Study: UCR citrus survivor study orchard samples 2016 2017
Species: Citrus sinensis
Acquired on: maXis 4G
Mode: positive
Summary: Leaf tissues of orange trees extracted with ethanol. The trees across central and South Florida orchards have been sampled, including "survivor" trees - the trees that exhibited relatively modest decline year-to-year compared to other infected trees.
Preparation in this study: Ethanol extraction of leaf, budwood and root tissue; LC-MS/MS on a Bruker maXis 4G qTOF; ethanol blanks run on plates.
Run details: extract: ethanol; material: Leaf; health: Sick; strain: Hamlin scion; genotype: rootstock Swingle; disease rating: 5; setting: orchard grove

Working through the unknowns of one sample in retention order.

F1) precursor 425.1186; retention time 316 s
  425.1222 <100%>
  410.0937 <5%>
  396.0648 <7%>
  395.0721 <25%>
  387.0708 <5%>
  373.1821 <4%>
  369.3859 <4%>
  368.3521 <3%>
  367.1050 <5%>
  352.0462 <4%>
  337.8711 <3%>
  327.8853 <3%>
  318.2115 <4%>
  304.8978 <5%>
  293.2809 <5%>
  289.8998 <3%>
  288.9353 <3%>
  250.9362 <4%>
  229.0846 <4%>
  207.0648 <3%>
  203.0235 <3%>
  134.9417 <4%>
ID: The ion is C21H22NaO8+. This scan alone may not settle the call.

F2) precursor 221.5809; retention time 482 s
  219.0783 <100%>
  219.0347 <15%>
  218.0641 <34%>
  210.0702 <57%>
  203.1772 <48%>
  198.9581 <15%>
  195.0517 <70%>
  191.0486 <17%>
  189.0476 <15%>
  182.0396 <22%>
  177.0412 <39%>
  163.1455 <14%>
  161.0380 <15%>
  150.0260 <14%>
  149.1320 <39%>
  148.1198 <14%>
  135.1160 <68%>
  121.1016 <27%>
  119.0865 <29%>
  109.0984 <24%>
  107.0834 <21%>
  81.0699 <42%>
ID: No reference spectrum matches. No confident formula.

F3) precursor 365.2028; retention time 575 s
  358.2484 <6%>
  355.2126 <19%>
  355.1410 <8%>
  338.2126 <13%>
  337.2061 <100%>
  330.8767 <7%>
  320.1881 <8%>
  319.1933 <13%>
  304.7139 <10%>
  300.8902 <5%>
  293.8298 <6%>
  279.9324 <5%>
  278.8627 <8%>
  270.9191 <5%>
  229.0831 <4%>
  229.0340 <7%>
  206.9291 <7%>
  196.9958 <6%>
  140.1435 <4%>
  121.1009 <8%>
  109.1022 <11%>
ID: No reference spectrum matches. No confident formula. Losses from the precursor: CO to 337.2061. By mass alone: 121.1009 C9H13+, 109.1022 C8H13+.

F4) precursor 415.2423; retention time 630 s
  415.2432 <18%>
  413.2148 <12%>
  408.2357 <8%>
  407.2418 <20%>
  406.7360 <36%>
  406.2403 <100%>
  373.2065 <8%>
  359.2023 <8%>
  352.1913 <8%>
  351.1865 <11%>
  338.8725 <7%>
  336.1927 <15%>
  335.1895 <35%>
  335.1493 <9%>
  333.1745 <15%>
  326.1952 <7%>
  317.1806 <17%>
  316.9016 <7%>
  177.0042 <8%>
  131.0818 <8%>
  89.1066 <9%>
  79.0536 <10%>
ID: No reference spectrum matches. No confident formula. By mass alone: 89.1066 C4H13N2+.

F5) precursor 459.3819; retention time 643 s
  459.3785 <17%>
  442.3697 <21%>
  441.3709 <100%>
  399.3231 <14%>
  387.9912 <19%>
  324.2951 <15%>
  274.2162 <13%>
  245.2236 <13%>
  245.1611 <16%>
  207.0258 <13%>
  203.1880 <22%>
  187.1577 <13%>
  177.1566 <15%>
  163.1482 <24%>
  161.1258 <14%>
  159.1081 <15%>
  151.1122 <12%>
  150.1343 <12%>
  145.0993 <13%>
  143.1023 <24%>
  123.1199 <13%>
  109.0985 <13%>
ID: Best ion formula, uncertain: C30H51O3+. Much of the strong signal is not assigned to this ion.
